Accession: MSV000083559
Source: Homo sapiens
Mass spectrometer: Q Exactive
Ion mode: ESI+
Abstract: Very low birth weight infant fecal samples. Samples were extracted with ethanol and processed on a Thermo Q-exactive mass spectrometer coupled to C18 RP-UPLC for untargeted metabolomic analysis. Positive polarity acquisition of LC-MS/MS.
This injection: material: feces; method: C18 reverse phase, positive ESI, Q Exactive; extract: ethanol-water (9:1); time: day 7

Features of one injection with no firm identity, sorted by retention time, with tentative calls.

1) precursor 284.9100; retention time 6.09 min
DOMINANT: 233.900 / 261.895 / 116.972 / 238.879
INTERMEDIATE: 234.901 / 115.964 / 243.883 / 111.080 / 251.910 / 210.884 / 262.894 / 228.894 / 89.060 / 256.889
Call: Reads as inorganic or metal-containing ion. (p = 0.80)

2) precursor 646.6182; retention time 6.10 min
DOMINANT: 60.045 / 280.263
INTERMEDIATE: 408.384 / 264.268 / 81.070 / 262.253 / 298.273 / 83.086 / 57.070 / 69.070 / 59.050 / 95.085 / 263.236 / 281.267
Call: A weak lead: Cer 42:2;O3, C42H81NO4, [M+H-H2O]+. (p = 0.54).
Peaks: 57.070 C4H9+; 59.050 C3H7O+; 60.045 C2H6NO+; 69.070 C5H9+; 81.070 C6H9+; 83.086 C6H11+; 95.085 C7H11+; 262.253 C18H32N+; 263.236 C18H31O+; 264.268 C18H34N+; 280.263 C18H34NO+; 298.273 C18H36NO2+; 408.384 C26H50NO2+

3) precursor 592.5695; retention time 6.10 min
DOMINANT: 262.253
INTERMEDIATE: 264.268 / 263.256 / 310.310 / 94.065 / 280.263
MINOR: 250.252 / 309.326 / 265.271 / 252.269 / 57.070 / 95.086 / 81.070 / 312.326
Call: A weak lead: Cer 38:2;O2, C38H73NO3, [M+H]+. (p = 0.66).
Peaks: 57.070 C4H9+; 81.070 C6H9+; 94.065 C6H8N+; 95.086 C7H11+; 252.269 C17H34N+; 262.253 C18H32N+; 264.268 C18H34N+; 280.263 C18H34NO+; 310.310 C20H40NO+; 312.326 C20H42NO+

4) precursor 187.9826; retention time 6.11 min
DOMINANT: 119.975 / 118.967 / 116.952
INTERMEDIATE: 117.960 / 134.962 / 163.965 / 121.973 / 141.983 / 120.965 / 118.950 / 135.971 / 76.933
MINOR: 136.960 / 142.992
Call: Reads as inorganic or metal-containing ion. (p = 0.80)

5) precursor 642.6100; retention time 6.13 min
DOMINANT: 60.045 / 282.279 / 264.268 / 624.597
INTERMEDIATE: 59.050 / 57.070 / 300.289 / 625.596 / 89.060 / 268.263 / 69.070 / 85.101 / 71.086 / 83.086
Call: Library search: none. Formula: undetermined. Fragments with one fitting formula: 89.060 C4H9O2+, 85.101 C6H13+, 83.086 C6H11+, 71.086 C5H11+, 69.070 C5H9+, 60.045 C2H6NO+, 59.050 C3H7O+, 57.070 C4H9+. Possible markers: 89.060 (polyethylene glycol unit).

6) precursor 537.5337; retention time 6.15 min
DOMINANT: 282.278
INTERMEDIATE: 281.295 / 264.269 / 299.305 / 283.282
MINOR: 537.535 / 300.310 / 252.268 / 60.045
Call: Tentative composition C34H69N2O2+. (p = 0.63).
Candidates for C34H68N2O2 [M+H]+, with the chance of each: 33% N-[2-(hexadecanoylamino)ethyl]hexadecanamide, CCCCCCCCCCCCCCCC(=O)NCCNC(=O)CCCCCCCCCCCCCCC; 4% N-(2-aminoethyl)-N-hexadecanoylhexadecanamide, CCCCCCCCCCCCCCCC(=O)N(CCN)C(=O)CCCCCCCCCCCCCCC; 63% not listed
Peaks: 264.269 C18H34N+; 281.295 C18H37N2+; 282.278 C18H36NO+; 299.305 C18H39N2O+; 537.535 C34H69N2O2+ precursor

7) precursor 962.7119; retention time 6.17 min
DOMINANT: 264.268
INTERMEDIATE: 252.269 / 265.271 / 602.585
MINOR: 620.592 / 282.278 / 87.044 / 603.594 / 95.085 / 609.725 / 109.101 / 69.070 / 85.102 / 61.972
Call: Likely the lipid Hex2Cer 40:1;O3 (C52H99NO14, [M+H]+). (p = 0.85).
Peaks: 252.269 C17H34N+; 264.268 C18H34N+; 602.585 C40H76NO2+

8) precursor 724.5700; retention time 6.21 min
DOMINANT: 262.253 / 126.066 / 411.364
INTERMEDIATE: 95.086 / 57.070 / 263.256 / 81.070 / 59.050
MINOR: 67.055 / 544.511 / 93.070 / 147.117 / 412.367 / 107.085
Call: A weak lead: HexCer 36:3;O2, C42H77NO8, [M+H]+. (p = 0.62).
Peaks: 57.070 C4H9+; 59.050 C3H7O+; 67.055 C5H7+; 81.070 C6H9+; 93.070 C7H9+; 95.086 C7H11+; 107.085 C8H11+; 147.117 C11H15+; 262.253 C18H32N+; 544.511 C36H66NO2+

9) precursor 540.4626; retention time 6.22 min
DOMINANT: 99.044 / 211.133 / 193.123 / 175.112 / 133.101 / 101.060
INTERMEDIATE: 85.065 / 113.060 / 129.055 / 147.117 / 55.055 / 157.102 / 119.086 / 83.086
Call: Tentative composition C32H62NO5+. (p = 0.58).
Peaks: 55.055 C4H7+; 83.086 C6H11+; 85.065 C5H9O+; 99.044 C5H7O2+; 101.060 C5H9O2+; 113.060 C6H9O2+; 119.086 C9H11+; 129.055 C6H9O3+; 133.101 C10H13+; 147.117 C11H15+; 157.102 C12H13+; 175.112 C12H15O+; 193.123 C12H17O2+; 211.133 C12H19O3+

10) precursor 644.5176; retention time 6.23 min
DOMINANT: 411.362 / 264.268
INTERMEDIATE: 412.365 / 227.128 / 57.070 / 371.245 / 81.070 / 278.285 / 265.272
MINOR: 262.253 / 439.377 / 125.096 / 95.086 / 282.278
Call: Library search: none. Formula: undetermined. Fragments with one fitting formula: 95.086 C7H11+, 81.070 C6H9+, 57.070 C4H9+.

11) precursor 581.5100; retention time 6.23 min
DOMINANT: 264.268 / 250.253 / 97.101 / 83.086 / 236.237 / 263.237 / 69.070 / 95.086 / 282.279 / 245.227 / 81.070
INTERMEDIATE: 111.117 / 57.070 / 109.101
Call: Tentative composition C36H69O5+. (p = 0.68).
Peaks: 57.070 C4H9+; 69.070 C5H9+; 81.070 C6H9+; 83.086 C6H11+; 95.086 C7H11+; 97.101 C7H13+; 109.101 C8H13+; 111.117 C8H15+; 245.227 C18H29+; 263.237 C18H31O+

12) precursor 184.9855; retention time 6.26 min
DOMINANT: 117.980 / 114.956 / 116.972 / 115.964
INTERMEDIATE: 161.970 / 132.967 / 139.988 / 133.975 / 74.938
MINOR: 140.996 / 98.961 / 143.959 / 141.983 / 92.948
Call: Reads as inorganic or metal-containing ion. (p = 0.80)

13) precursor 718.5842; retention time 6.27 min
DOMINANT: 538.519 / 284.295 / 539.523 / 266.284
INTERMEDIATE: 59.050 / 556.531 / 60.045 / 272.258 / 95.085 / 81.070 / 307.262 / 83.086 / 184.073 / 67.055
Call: A weak lead: HexCer 34:0;O3, C40H79NO9, [M+H]+. (p = 0.52).
Peaks: 59.050 C3H7O+; 60.045 C2H6NO+; 67.055 C5H7+; 81.070 C6H9+; 83.086 C6H11+; 95.085 C7H11+; 184.073 C9H12O4+•; 266.284 C18H36N+; 272.258 C16H34NO2+; 284.295 C18H38NO+; 307.262 C20H35O2+; 538.519 C34H68NO3+; 556.531 C34H70NO4+

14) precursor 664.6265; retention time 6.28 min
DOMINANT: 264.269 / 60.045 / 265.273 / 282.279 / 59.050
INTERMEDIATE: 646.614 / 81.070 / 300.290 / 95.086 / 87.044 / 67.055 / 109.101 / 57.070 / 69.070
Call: Ion C42H82NO4+, likely [M+H]+ of C42H81NO4; structure open. (p = 0.97).
Peaks: 57.070 C4H9+; 59.050 C3H7O+; 60.045 C2H6NO+; 67.055 C5H7+; 69.070 C5H9+; 81.070 C6H9+; 87.044 C4H7O2+; 95.086 C7H11+; 109.101 C8H13+; 264.269 C18H34N+; 282.279 C18H36NO+; 300.290 C18H38NO2+; 646.614 C42H80NO3+

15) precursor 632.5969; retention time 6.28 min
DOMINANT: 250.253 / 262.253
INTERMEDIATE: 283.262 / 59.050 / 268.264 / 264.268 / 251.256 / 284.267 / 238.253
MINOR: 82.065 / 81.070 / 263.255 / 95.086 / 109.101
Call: A weak lead: Cer 41:3;O2, C41H77NO3, [M+H]+. A better scan would help confirm this. (p = 0.50).
Peaks: 59.050 C3H7O+; 81.070 C6H9+; 82.065 C5H8N+; 238.253 C16H32N+; 250.253 C17H32N+; 262.253 C18H32N+; 264.268 C18H34N+; 268.264 C17H34NO+; 283.262 C18H35O2+

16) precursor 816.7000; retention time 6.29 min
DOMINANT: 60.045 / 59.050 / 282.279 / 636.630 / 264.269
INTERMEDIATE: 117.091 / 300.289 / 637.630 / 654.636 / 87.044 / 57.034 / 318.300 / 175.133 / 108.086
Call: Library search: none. Formula: undetermined. Fragments with one fitting formula: 87.044 C4H7O2+, 60.045 C2H6NO+, 59.050 C3H7O+, 57.034 C3H5O+.

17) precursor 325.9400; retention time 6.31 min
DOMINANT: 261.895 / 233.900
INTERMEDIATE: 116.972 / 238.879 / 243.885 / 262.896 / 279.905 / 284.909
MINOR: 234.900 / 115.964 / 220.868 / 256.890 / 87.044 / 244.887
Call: Reads as inorganic or metal-containing ion. (p = 0.80)

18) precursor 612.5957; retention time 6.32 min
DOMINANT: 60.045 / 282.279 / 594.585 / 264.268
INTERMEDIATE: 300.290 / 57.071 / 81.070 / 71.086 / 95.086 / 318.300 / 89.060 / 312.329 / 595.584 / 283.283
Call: A weak lead: Cer 38:0;O3, C38H77NO4, [M+H]+. (p = 0.66).
Peaks: 57.071 C4H9+; 60.045 C2H6NO+; 71.086 C5H11+; 81.070 C6H9+; 95.086 C7H11+; 264.268 C18H34N+; 282.279 C18H36NO+; 300.290 C18H38NO2+; 318.300 C18H40NO3+; 594.585 C38H76NO3+

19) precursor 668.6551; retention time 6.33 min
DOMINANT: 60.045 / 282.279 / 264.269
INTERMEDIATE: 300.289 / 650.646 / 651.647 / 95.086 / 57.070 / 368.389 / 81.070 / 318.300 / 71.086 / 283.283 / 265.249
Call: Likely the lipid Cer 42:0;O3 (C42H85NO4, [M+H]+). (p = 0.73).
Peaks: 57.070 C4H9+; 60.045 C2H6NO+; 71.086 C5H11+; 81.070 C6H9+; 95.086 C7H11+; 264.269 C18H34N+; 282.279 C18H36NO+; 300.289 C18H38NO2+; 318.300 C18H40NO3+; 368.389 C24H50NO+; 650.646 C42H84NO3+

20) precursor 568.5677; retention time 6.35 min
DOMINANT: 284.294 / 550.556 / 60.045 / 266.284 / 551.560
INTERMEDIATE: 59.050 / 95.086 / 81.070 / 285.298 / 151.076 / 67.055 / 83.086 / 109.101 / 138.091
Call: Likely the lipid Cer 36:0;O2 (C36H73NO3, [M+H]+). (p = 0.80).
Peaks: 59.050 C3H7O+; 60.045 C2H6NO+; 67.055 C5H7+; 81.070 C6H9+; 83.086 C6H11+; 95.086 C7H11+; 109.101 C8H13+; 138.091 C8H12NO+; 266.284 C18H36N+; 284.294 C18H38NO+; 550.556 C36H72NO2+

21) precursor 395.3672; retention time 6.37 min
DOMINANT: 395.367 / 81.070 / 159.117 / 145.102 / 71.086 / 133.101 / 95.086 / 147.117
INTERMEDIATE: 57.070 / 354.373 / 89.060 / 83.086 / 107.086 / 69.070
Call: Ion C29H47+, likely [M+H-2H2O]+ of C29H50O2; structure open. (p = 0.83).
Peaks: 57.070 C4H9+; 69.070 C5H9+; 71.086 C5H11+; 81.070 C6H9+; 83.086 C6H11+; 95.086 C7H11+; 107.086 C8H11+; 133.101 C10H13+; 145.102 C11H13+; 147.117 C11H15+; 159.117 C12H15+; 395.367 C29H47+ precursor

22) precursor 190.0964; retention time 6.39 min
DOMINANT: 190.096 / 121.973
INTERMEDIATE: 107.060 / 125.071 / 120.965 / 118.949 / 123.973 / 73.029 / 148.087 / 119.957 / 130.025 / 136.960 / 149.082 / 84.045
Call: Ion C10H12N3O+, likely [M+H]+ of C10H11N3O; structure open.

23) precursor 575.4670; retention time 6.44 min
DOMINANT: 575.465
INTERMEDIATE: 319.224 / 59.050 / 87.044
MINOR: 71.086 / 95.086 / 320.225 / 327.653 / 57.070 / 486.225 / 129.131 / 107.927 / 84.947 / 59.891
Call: Ion C34H64NaO5+, likely [M+Na]+ of C34H64O5; structure open. This ion alone may not settle the call. (p = 0.72).
Peaks: 57.070 C4H9+; 59.050 C3H7O+; 71.086 C5H11+; 87.044 C4H7O2+; 95.086 C7H11+; 319.224 C18H32NaO3+; 575.465 C34H64NaO5+ precursor

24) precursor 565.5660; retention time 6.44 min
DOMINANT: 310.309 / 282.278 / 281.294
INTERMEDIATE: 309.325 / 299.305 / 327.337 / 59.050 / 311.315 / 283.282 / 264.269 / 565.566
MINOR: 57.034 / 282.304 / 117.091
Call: [M+H]+ of C36H72N2O2; probably N-[2-(hexadecanoylamino)ethyl]octadecanamide, CCCCCCCCCCCCCCCCCC(=O)NCCNC(=O)CCCCCCCCCCCCCCC or a near isomer. Class: Fatty Acyls. (p = 0.73).
Candidates for C36H72N2O2 [M+H]+, with the chance of each: 73% N-[2-(hexadecanoylamino)ethyl]octadecanamide, CCCCCCCCCCCCCCCCCC(=O)NCCNC(=O)CCCCCCCCCCCCCCC; 27% not listed
Peaks: 57.034 C3H5O+; 59.050 C3H7O+; 264.269 C18H34N+; 281.294 C18H37N2+; 282.278 C18H36NO+; 299.305 C18H39N2O+; 309.325 C20H41N2+; 310.309 C20H40NO+; 327.337 C20H43N2O+; 565.566 C36H73N2O2+ precursor

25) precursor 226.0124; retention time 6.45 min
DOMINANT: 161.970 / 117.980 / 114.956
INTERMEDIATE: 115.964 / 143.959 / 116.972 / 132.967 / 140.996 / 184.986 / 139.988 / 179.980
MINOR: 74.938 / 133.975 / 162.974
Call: Reads as inorganic or metal-containing ion. (p = 0.80)

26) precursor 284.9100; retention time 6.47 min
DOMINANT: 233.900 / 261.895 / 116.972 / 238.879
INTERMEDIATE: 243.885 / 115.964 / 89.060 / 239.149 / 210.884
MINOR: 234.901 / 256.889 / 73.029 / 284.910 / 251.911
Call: Reads as inorganic or metal-containing ion. (p = 0.80)

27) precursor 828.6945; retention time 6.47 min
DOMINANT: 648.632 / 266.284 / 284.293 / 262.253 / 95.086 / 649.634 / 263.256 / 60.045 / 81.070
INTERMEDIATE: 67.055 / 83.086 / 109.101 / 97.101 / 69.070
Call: Likely the lipid HexCer 42:1;O3 (C48H93NO9, [M+H]+). (p = 0.88).
Peaks: 60.045 C2H6NO+; 67.055 C5H7+; 69.070 C5H9+; 81.070 C6H9+; 83.086 C6H11+; 95.086 C7H11+; 97.101 C7H13+; 109.101 C8H13+; 262.253 C18H32N+; 266.284 C18H36N+; 648.632 C42H82NO3+

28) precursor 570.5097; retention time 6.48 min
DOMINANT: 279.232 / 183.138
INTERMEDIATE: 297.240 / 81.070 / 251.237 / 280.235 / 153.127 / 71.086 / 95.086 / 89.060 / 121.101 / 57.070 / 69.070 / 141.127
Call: Ion C34H68NO5+, likely [M+NH4]+ of C34H64O5; structure open. (p = 0.89).
Peaks: 57.070 C4H9+; 69.070 C5H9+; 71.086 C5H11+; 81.070 C6H9+; 95.086 C7H11+; 121.101 C9H13+; 141.127 C9H17O+; 153.127 C10H17O+; 183.138 C11H19O2+; 251.237 C17H31O+; 279.232 C18H31O2+

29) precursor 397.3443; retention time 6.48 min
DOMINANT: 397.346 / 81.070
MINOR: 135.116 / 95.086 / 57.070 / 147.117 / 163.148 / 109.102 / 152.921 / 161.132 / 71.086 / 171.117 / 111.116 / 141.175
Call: Tentative composition C28H45O+. A better scan would help confirm this. (p = 0.85).
Candidates for C28H44O [M+H]+, with the chance of each: 14% campesta-3,5-dien-7-one, CC(C)C(C)CCC(C)C1CCC2C3C(=O)C=C4C=CCCC4(C)C3CCC12C; 6% CC(C)C(C)CCC(C)C1CCC2C3CC=C4C=C(O)C=CC4(C)C3CCC12C; 3% CC(C)CCCC(C)C1CCC2C3CC(C=O)=C4C=CCCC4(C)C3CCC12C; 77% not listed
Peaks: 57.070 C4H9+; 71.086 C5H11+; 81.070 C6H9+; 95.086 C7H11+; 109.102 C8H13+; 111.116 C8H15+; 135.116 C10H15+; 147.117 C11H15+; 161.132 C12H17+; 163.148 C12H19+; 171.117 C13H15+; 397.346 C28H45O+ precursor
